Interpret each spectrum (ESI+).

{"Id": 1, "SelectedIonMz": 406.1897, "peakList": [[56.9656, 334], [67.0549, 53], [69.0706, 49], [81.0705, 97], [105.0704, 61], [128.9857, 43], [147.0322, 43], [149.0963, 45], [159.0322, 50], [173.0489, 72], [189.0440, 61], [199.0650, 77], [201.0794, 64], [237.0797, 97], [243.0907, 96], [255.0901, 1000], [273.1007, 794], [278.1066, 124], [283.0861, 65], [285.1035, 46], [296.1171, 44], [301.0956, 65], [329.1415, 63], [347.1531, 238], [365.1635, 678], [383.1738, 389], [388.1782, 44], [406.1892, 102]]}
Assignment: Reads as metal adduct ion. Estimated probability 0.67. Collision energy 27.5.

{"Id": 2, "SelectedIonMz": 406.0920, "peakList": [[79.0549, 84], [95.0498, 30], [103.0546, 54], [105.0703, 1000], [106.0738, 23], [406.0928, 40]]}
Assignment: Low-mass fragments fit 105.0703 C8H9+, 103.0546 C8H7+. Collision energy 27.5.

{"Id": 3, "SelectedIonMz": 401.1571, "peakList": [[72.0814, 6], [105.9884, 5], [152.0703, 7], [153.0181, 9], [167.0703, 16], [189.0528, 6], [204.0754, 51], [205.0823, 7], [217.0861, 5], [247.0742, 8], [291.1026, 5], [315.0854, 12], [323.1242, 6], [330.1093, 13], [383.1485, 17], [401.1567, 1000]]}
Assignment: Likely formula C20H26O7 ([M+Na]+, ion C20H26NaO7+). Estimated probability 0.78. Collision energy 27.5.
Structure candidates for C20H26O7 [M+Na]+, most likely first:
- 4,7,9,9'-Tetrahydroxy-3,3'-dimethoxy-8-O-4'-neolignan, COc1cc(C(O)C(CO)Oc2ccc(CCCO)cc2OC)ccc1O, p=32%
- something else, p=68%
